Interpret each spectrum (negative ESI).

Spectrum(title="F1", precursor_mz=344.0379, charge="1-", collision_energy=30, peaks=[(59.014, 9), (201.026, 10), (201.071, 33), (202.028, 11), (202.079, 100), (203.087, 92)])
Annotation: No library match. Formula candidates: C15H17Cl2NO2P- (score 0.17, explains 81%). Small ions: 59.014 C2H3O2-. Eluted at 107 s.

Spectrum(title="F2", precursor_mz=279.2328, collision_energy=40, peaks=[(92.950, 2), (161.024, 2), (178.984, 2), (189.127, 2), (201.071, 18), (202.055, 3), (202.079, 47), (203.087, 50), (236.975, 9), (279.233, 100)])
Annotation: Best ion formula, uncertain: C18H31O2-. Much of the strong signal is not assigned to this ion. Eluted at 59 s.

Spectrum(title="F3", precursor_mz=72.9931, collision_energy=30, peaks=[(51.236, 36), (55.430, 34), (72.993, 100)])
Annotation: Best ion formula, uncertain: C2HO3-. Possibly formed in the source. The spectrum may be mixed. Eluted at 63 s.

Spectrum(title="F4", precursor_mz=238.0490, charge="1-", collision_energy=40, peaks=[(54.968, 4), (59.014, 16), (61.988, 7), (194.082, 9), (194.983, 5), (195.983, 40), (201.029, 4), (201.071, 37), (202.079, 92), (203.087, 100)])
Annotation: Best ion formula, uncertain: C8H13ClNO5-. Another ion of the same compound would help confirm this. Much of the strong signal is not assigned to this ion. Eluted at 84 s.

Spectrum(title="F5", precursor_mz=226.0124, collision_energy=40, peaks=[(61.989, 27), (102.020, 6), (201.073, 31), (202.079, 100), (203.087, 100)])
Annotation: Best ion formula, uncertain: C6H9ClNO6-. Another ion of the same compound would help confirm this. Much of the strong signal is not assigned to this ion. Eluted at 98 s.

Spectrum(title="F6", precursor_mz=125.0355, collision_energy=30, peaks=[(51.044, 29), (59.014, 100, "C2H3O2- (loss of C3H2N2)"), (96.993, 68), (125.035, 47, "C5H5N2O2- (precursor)")])
Annotation: Best ion formula, uncertain: C5H5N2O2-. Confidence 0.60. Eluted at 105 s.

Spectrum(title="F7", precursor_mz=202.1083, collision_energy=50, peaks=[(59.014, 100, "C2H3O2- (loss of C7H13NO2)"), (60.017, 12), (61.988, 2), (158.037, 3), (202.105, 3)])
Annotation: Likely Acetylcarnitine, CC(=O)OC(CC(=O)O)C[N+](C)(C)C or a close isomer (C9H17NO4, [M-H]-). Confidence 0.84. The spectrum may be mixed. Eluted at 70 s.
Structure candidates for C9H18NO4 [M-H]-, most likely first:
Acetylcarnitine, CC(=O)OC(CC(=O)O)C[N+](C)(C)C: 0.40
not listed: 0.60

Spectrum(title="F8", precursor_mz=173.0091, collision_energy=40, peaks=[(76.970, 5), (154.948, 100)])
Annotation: The ion is C6H5O6-. Another ion of the same compound would help confirm this. Much of the strong signal is not assigned to this ion. The spectrum may be mixed. Eluted at 61 s.

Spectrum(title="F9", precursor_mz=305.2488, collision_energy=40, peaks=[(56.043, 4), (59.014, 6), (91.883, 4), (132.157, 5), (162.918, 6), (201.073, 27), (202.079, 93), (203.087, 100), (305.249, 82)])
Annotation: Ion C20H33O2-, likely [M-H]- of C20H34O2; structure open. Much of the strong signal is not assigned to this ion. Eluted at 86 s.

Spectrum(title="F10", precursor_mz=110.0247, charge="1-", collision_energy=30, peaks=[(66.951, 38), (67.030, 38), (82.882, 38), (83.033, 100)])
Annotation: Ion C5H4NO2-, likely [M-H]- of C5H5NO2; structure open. Much of the strong signal is not assigned to this ion. Eluted at 77 s.

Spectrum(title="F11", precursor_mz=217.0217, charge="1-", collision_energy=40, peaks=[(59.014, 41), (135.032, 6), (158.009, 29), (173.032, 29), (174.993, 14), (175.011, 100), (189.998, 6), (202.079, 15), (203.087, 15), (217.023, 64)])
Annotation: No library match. Formula candidates: C5H5N4O6- (score 0.72, explains 71%). The first would be C5H6N4O6 as [M-H]-. If C5H5N4O6-: fragment formulas: 173.032 C4H5N4O4-, 59.014 C2H3O2-. Mass differences fit C2H2O to 175.011, CO2 to 173.032. Eluted at 79 s.

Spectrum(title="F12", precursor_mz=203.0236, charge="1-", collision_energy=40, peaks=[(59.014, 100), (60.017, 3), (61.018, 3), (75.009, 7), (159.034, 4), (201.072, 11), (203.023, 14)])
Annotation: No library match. No formula scored well. Small ions: 75.009 C2H3O3-, 59.014 C2H3O2-. Eluted at 84 s.

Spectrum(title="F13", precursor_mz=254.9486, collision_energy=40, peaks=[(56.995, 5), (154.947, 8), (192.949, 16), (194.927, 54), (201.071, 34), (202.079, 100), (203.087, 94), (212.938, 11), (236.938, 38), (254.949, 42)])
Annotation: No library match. No formula scored well. Mass differences fit H2O to 236.938, C2H4O2 to 194.927. The spectrum may be mixed. Eluted at 84 s.

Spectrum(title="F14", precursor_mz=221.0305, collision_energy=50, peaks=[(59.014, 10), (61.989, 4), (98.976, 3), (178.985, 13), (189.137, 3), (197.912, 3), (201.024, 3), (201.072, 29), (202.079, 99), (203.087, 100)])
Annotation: Best ion formula, uncertain: C7H9O8-. Another ion of the same compound would help confirm this. Much of the strong signal is not assigned to this ion. The spectrum may be mixed. Eluted at 69 s.

Spectrum(title="F15", precursor_mz=200.0564, collision_energy=40, peaks=[(57.022, 4), (59.014, 27, "C2H3O2- (loss of C6H7NO3)"), (66.035, 16, "C4H4N- (loss of C4H6O5)"), (82.030, 67, "C4H4NO- (loss of C4H6O4)"), (94.030, 5, "C5H4NO- (loss of C3H6O4)"), (110.025, 100, "C5H4NO2- (loss of C3H6O3)"), (122.025, 14, "C6H4NO2- (loss of C2H6O3)"), (140.036, 11, "C6H6NO3- (loss of C2H4O2)"), (148.035, 4), (200.057, 12, "C8H10NO5- (precursor)")])
Annotation: Best ion formula, uncertain: C8H10NO5-. This scan alone may not settle the call. Confidence 0.76. Eluted at 80 s.

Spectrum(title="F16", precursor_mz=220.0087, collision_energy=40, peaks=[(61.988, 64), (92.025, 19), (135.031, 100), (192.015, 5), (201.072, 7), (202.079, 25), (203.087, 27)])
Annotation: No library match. No formula scored well. Eluted at 80 s.

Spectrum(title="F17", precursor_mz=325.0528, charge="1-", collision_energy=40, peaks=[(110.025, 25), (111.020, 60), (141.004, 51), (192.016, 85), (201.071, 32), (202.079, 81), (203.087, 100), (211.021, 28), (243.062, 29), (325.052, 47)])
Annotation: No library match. No formula scored well. Small ions: 111.020 C4H3N2O2-, 110.025 C5H4NO2-. Eluted at 78 s.

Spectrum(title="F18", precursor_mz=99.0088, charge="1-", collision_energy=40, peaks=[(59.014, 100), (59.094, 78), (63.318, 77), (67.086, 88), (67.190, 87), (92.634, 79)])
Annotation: The ion is C4H3O3-. This scan alone may not settle the call. Much of the strong signal is not assigned to this ion. Eluted at 89 s.

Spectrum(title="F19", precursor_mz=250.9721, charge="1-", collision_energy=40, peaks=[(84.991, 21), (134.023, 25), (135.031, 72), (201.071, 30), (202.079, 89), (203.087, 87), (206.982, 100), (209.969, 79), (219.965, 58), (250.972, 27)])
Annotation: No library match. No formula scored well. Mass differences fit CO2 to 206.982. Eluted at 82 s.

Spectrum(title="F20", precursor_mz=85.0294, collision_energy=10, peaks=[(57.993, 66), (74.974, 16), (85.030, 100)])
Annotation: The ion is C4H5O2-. This scan alone may not settle the call. The spectrum may be mixed. Eluted at 77 s.

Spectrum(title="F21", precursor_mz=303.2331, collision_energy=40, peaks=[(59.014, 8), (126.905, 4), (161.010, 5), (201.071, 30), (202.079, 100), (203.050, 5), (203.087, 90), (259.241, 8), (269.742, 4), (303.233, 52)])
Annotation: Best ion formula, uncertain: C20H31O2-. Much of the strong signal is not assigned to this ion. Eluted at 86 s.

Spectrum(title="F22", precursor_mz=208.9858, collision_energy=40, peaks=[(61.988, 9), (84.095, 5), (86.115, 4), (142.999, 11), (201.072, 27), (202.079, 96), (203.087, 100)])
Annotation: The ion is C6H6ClO6-. Another ion of the same compound would help confirm this. Much of the strong signal is not assigned to this ion. Eluted at 98 s.

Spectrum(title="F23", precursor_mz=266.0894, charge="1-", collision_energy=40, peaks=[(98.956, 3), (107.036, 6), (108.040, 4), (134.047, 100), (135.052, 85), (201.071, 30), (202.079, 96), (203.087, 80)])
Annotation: Tentatively Adenosine, Nc1ncnc2c1ncn2C1OC(CO)C(O)C1O (C10H13N5O4, [M-H]-). Much of the strong signal is not assigned to this ion. Eluted at 66 s.

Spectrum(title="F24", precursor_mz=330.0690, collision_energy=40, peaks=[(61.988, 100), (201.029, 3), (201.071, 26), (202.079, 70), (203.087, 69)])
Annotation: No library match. Formula candidates: C16H10F2N3O3- (score 0.23, explains 95%); C17H14FNO3P- (score 0.18, explains 95%). Eluted at 110 s.

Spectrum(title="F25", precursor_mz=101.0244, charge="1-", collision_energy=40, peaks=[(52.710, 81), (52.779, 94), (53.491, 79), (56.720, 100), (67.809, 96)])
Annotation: The ion is C4H5O3-. This scan alone may not settle the call. Eluted at 106 s.

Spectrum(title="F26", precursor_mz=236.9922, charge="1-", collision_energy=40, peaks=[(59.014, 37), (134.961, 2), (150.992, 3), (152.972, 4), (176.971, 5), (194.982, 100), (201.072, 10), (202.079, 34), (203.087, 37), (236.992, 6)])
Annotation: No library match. No formula scored well. Mass differences fit C2H2O to 194.982. Small ions: 59.014 C2H3O2-. Eluted at 61 s.

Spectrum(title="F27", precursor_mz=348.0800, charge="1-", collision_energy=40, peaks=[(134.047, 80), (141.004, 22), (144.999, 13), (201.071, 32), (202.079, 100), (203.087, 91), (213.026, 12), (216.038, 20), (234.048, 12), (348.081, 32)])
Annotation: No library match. No formula scored well. Mass differences fit C5H8O4 to 216.038. Small ions: 134.047 C5H4N5-. Eluted at 68 s.

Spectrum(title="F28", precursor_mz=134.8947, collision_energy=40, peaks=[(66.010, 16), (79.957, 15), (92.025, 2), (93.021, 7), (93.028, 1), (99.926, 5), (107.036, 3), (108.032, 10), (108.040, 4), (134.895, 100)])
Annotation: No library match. No formula scored well. Eluted at 70 s.

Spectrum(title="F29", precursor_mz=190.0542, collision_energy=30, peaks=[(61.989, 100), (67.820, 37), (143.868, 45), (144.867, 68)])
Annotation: Best ion formula, uncertain: C7H12NO3S-. Much of the strong signal is not assigned to this ion. The spectrum may be mixed. Eluted at 91 s.

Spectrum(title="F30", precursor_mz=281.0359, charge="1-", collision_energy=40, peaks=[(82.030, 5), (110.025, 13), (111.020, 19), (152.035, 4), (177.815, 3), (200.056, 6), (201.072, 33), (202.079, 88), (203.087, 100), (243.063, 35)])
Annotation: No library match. No formula scored well. Small ions: 111.020 C4H3N2O2-, 110.025 C5H4NO2-, 82.030 C4H4NO-. Eluted at 78 s.

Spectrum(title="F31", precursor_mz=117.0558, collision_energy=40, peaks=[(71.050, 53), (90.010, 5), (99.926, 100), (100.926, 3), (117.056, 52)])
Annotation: Best ion formula, uncertain: C5H9O3-. This scan alone may not settle the call. The spectrum may be mixed. Eluted at 87 s.

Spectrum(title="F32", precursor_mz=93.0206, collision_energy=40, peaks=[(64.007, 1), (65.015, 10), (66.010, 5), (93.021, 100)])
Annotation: Ion C3HN4-, likely [M-H]- of C3H2N4; structure open. Eluted at 99 s.

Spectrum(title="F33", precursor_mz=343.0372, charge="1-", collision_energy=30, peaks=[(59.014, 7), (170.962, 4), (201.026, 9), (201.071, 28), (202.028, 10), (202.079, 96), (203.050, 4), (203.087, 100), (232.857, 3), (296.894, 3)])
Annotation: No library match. Formula candidates: C17H12O6P- (score 0.32, explains 80%); C18H12ClO5- (score 0.24, explains 80%). Small ions: 59.014 C2H3O2-. Eluted at 96 s.

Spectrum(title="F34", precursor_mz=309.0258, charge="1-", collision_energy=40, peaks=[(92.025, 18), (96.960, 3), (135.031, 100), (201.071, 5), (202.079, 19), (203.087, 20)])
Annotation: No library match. No formula scored well. Small ions: 135.031 C5H3N4O-, 92.025 C4H2N3-. Eluted at 81 s.

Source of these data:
Instrument: Thermo Orbitrap Exploris 120
Run details: run type: pooled QC; material: Colon; chromatography: HILIC; Premier ZHILIC column (2.1 × 100 mm, 1.7 μm)
Study: In Vivo Metabolic Flux Analysis of Glycolysis and the Pentose Phosphate Pathway Using U-¹³C-Glucose Stable Isotope Tracing
